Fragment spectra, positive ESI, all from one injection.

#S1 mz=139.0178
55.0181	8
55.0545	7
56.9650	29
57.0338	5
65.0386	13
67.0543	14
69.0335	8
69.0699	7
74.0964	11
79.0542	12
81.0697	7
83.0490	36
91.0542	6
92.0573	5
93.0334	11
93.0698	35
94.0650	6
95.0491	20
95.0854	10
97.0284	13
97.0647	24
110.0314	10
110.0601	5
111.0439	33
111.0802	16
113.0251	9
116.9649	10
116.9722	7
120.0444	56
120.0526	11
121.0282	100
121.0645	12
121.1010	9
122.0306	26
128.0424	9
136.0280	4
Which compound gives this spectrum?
Low-mass fragments fit 65.0386 C5H5+, 57.0338 C3H5O+, 55.0545 C4H7+. Observed at 2.2 min.

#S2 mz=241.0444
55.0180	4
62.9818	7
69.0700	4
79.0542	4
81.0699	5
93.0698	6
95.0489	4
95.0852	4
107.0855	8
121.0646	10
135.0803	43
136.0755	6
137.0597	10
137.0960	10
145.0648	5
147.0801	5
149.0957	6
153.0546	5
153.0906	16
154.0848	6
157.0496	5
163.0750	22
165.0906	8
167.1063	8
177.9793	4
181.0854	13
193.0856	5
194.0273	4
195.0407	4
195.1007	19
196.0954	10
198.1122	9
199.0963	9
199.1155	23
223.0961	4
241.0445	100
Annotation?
Low-mass fragments fit 157.0496 C7H9O4+, 55.0180 C3H3O+. Observed at 2.2 min.

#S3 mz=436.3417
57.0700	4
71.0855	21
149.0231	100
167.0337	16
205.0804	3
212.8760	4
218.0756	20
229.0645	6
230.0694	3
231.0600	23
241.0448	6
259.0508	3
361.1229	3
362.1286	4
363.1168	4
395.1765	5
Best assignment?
Tentatively Diisononyl phthalate, CC(C)CCCCCCOC(=O)c1ccccc1C(=O)OCCCCCCC(C)C or a related isomer (C26H42O4, [M+NH4]+). Likely class: Benzene and substituted derivatives. A better scan would help confirm this. Observed at 2.2 min.
Chance of each structure for C26H42O4 [M+NH4]+: Diisononyl phthalate, CC(C)CCCCCCOC(=O)c1ccccc1C(=O)OCCCCCCC(C)C 31%; Dinonyl phthalate, CCCCCCCCCOC(=O)c1ccccc1C(=O)OCCCCCCCCC 5%; Octyl decyl phthalate, CCCCCCCCCCOC(=O)c1ccccc1C(=O)OCCCCCCCC 4%; not listed 60%
Peak assignments: 167.0337: C8H7O4+; 149.0231: C8H5O3+; 71.0855: C5H11+; 57.0700: C4H9+

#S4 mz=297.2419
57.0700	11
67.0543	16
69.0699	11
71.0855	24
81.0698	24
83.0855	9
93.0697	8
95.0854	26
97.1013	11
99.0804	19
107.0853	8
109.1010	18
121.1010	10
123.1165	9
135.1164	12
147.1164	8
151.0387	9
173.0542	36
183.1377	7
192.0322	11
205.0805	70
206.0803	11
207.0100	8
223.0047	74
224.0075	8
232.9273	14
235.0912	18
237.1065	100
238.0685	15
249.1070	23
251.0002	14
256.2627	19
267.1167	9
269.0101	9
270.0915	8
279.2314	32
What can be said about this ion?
The ion is C18H33O3+. A better scan would help confirm this. Some main peaks are unassigned, so the spectrum may be mixed. Observed at 2.2 min.

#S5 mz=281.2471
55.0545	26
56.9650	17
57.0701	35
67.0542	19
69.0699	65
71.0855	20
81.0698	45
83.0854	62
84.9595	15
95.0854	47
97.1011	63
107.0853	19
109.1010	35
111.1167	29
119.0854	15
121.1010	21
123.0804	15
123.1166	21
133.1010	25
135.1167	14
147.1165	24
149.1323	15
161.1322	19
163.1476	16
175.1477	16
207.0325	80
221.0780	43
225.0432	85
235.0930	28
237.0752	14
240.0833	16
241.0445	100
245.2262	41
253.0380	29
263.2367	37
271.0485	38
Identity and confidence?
The ion is C18H33O2+. Observed at 2.2 min.
Peak assignments: 263.2367: C18H31O+; 245.2262: C18H29+; 163.1476: C12H19+; 149.1323: C11H17+; 147.1165: C11H15+; 135.1167: C10H15+; 133.1010: C10H13+; 123.1166: C9H15+; 123.0804: C8H11O+; 121.1010: C9H13+; 119.0854: C9H11+; 111.1167: C8H15+; 109.1010: C8H13+; 107.0853: C8H11+; 97.1011: C7H13+; 95.0854: C7H11+; 83.0854: C6H11+; 81.0698: C6H9+; 71.0855: C5H11+; 69.0699: C5H9+; 67.0542: C5H7+; 57.0701: C4H9+; 55.0545: C4H7+

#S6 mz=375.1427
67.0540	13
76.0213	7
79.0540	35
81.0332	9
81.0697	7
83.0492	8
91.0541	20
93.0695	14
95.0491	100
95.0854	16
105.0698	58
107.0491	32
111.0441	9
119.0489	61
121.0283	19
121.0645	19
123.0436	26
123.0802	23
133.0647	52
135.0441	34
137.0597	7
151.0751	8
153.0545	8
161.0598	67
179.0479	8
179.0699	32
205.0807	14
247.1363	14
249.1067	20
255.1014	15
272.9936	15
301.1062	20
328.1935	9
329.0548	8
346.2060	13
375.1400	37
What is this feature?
Tentative composition C20H23O7+. Observed at 2.2 min.
Peak assignments: 375.1400: C20H23O7+ (precursor); 301.1062: C17H17O5+; 255.1014: C16H15O3+; 179.0699: C10H11O3+; 179.0479: C13H7O+; 161.0598: C10H9O2+; 153.0545: C8H9O3+; 151.0751: C9H11O2+; 137.0597: C8H9O2+; 135.0441: C8H7O2+; 133.0647: C9H9O+; 123.0802: C8H11O+; 123.0436: C7H7O2+; 121.0645: C8H9O+; 121.0283: C7H5O2+; 119.0489: C8H7O+; 111.0441: C6H7O2+; 107.0491: C7H7O+; 105.0698: C8H9+; 95.0854: C7H11+; 95.0491: C6H7O+; 93.0695: C7H9+; 91.0541: C7H7+; 83.0492: C5H7O+; 81.0697: C6H9+; 81.0332: C5H5O+; 79.0540: C6H7+; 67.0540: C5H7+

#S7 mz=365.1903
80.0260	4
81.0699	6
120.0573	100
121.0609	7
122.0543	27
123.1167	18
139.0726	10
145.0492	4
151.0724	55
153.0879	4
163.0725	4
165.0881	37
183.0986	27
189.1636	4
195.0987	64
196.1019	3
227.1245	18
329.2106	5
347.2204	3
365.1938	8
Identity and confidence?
Tentative composition C17H31ClNO5+. What was isolated is the M+1 isotope of that ion. Observed at 2.2 min.

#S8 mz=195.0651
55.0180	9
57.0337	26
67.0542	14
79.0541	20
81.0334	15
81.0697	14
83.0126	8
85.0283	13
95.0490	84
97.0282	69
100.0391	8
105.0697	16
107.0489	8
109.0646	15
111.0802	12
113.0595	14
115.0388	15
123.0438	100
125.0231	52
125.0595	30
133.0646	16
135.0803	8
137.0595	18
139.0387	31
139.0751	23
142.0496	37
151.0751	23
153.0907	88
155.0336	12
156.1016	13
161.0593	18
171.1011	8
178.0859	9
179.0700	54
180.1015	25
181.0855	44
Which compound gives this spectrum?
Likely formula C10H10O4 ([M+H]+, ion C10H11O4+). Observed at 2.3 min.
Peak assignments: 155.0336: C7H7O4+; 151.0751: C9H11O2+; 139.0751: C8H11O2+; 139.0387: C7H7O3+; 137.0595: C8H9O2+; 133.0646: C9H9O+; 125.0595: C7H9O2+; 125.0231: C6H5O3+; 123.0438: C7H7O2+; 115.0388: C5H7O3+; 113.0595: C6H9O2+; 111.0802: C7H11O+; 109.0646: C7H9O+; 107.0489: C7H7O+; 105.0697: C8H9+; 97.0282: C5H5O2+; 95.0490: C6H7O+; 85.0283: C4H5O2+; 83.0126: C4H3O2+; 81.0697: C6H9+; 81.0334: C5H5O+; 79.0541: C6H7+; 67.0542: C5H7+; 57.0337: C3H5O+; 55.0180: C3H3O+

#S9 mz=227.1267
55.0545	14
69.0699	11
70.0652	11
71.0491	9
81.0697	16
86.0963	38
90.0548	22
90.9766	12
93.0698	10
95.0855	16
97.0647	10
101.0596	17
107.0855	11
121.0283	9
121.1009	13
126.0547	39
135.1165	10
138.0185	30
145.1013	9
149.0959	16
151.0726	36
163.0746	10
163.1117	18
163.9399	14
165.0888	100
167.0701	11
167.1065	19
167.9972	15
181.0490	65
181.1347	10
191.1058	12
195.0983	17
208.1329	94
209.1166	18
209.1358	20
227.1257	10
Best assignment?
Losses from the precursor: H2O to 209.1166, C2H4O2 to 167.1065, CH2O2 + H2O to 163.1117, C6H10O4 to 81.0697. Low-mass fragments fit 167.1065 C10H15O2+, 167.0701 C9H11O3+, 163.1117 C11H15O+, 149.0959 C10H13O+, 135.1165 C10H15+, 121.1009 C9H13+, 107.0855 C8H11+, 101.0596 C5H9O2+, 97.0647 C6H9O+, 95.0855 C7H11+, 93.0698 C7H9+, 90.0548 C3H8NO2+, 86.0963 C5H12N+, 81.0697 C6H9+, 71.0491 C4H7O+, 70.0652 C4H8N+, 69.0699 C5H9+, 55.0545 C4H7+. Commonly read as 86.0963 (leucine or isoleucine immonium), though other structures fit. Observed at 2.3 min.

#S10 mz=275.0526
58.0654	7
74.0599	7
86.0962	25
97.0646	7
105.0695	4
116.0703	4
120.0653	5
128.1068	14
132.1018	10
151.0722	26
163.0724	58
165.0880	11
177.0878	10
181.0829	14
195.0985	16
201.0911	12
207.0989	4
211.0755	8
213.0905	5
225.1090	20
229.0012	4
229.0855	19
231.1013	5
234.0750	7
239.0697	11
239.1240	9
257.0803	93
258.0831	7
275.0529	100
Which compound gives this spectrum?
Low-mass fragments fit 97.0646 C6H9O+, 74.0599 C3H8NO+, 58.0654 C3H8N+. Observed at 2.3 min.

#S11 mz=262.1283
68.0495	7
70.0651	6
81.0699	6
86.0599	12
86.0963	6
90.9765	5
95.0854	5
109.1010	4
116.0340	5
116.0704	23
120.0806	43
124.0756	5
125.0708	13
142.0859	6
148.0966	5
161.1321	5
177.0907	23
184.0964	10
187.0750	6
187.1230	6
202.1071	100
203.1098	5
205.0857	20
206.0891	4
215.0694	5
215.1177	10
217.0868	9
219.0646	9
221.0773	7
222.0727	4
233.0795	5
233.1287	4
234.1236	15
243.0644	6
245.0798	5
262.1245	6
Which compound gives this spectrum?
Likely formula C11H19NO6 ([M+H]+, ion C11H20NO6+). Observed at 2.3 min.
Chance of each structure for C11H19NO6 [M+H]+: CC(=O)OCC(C)(C)C(O)C(=O)NCCC(=O)O (in silico) 13%; CC(=O)OC(=O)CCNC(=O)C(O)C(C)(C)CO 6%; not listed 81%
Peak assignments: 202.1071: C9H16NO4+; 184.0964: C9H14NO3+; 148.0966: C6H14NO3+; 142.0859: C7H12NO2+; 124.0756: C7H10NO+; 120.0806: C8H10N+; 116.0704: C5H10NO2+; 116.0340: C4H6NO3+; 109.1010: C8H13+; 95.0854: C7H11+; 86.0963: C5H12N+; 86.0599: C4H8NO+; 81.0699: C6H9+; 70.0651: C4H8N+; 68.0495: C4H6N+

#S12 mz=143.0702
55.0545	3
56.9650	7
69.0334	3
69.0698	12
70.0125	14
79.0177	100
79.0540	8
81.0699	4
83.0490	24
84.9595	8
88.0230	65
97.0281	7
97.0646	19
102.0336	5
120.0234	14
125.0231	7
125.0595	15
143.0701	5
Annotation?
Likely formula C7H10O3 ([M+H]+, ion C7H11O3+). Observed at 2.3 min.
Peak assignments: 143.0701: C7H11O3+ (precursor); 125.0595: C7H9O2+; 97.0646: C6H9O+; 97.0281: C5H5O2+; 83.0490: C5H7O+; 79.0540: C6H7+; 79.0177: C5H3O+; 69.0698: C5H9+

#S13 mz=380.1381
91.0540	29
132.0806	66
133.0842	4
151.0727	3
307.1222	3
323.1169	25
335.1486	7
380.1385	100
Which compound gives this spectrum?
Tentatively Benzomalvin B, CN1C(=O)c2ccccc2-n2c(nc3ccccc3c2=O)C1=Cc1ccccc1 (C24H17N3O2, [M+H]+). Observed at 2.3 min.
Chance of each structure for C24H17N3O2 [M+H]+: Benzomalvin B, CN1C(=O)c2ccccc2-n2c(nc3ccccc3c2=O)C1=Cc1ccccc1 58%; not listed 42%
Peak assignments: 380.1385: C24H18N3O2+ (precursor); 323.1169: C22H15N2O+; 307.1222: C22H15N2+; 132.0806: C9H10N+; 91.0540: C7H7+

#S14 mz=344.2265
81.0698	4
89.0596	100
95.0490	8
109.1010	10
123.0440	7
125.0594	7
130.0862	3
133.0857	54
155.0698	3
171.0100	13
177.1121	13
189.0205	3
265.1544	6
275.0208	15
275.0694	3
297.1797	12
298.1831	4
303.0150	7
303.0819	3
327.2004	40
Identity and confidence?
Tentatively heptaethylene glycol, OCCOCCOCCOCCOCCOCCOCCO (C14H30O8, [M+NH4]+). Observed at 2.4 min.
Chance of each structure for C14H30O8 [M+NH4]+: heptaethylene glycol, OCCOCCOCCOCCOCCOCCOCCO 62%; not listed 38%
Peak assignments: 327.2004: C14H31O8+; 177.1121: C8H17O4+; 133.0857: C6H13O3+; 125.0594: C7H9O2+; 123.0440: C7H7O2+; 109.1010: C8H13+; 95.0490: C6H7O+; 89.0596: C4H9O2+

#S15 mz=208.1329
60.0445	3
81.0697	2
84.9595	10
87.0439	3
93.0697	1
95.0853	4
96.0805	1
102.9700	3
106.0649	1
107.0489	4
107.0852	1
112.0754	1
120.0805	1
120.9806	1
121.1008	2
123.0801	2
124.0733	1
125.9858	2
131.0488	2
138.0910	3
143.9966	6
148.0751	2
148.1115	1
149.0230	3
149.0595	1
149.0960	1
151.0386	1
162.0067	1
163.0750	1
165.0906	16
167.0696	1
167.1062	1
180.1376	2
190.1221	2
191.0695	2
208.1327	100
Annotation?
The ion is C12H18NO2+. A better scan would help confirm this. Observed at 2.4 min.
Peak assignments: 208.1327: C12H18NO2+ (precursor); 190.1221: C12H16NO+; 180.1376: C11H18NO+; 167.1062: C10H15O2+; 165.0906: C10H13O2+; 163.0750: C10H11O2+; 149.0960: C10H13O+; 149.0595: C9H9O2+; 148.1115: C10H14N+; 148.0751: C9H10NO+; 138.0910: C8H12NO+; 131.0488: C9H7O+; 123.0801: C8H11O+; 121.1008: C9H13+; 120.0805: C8H10N+; 112.0754: C6H10NO+; 107.0852: C8H11+; 107.0489: C7H7O+; 106.0649: C7H8N+; 96.0805: C6H10N+; 95.0853: C7H11+; 93.0697: C7H9+; 87.0439: C4H7O2+; 81.0697: C6H9+; 60.0445: C2H6NO+

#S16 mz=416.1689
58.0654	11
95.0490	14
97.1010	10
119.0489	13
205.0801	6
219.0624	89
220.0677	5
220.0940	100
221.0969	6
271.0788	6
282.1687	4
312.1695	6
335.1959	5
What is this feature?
Low-mass fragments fit 97.1010 C7H13+, 95.0490 C6H7O+, 58.0654 C3H8N+. Observed at 2.4 min.

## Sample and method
Organism: Alternaria
Acquired on: Q Exactive
Preparation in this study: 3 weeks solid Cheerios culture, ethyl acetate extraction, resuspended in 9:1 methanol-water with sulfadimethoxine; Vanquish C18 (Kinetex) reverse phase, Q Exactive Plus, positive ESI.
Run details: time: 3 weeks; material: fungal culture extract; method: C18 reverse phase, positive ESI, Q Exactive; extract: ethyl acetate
Project: Chemical and Genetic Fungal Diversity
Keywords: LCMS, ALTERNARIA
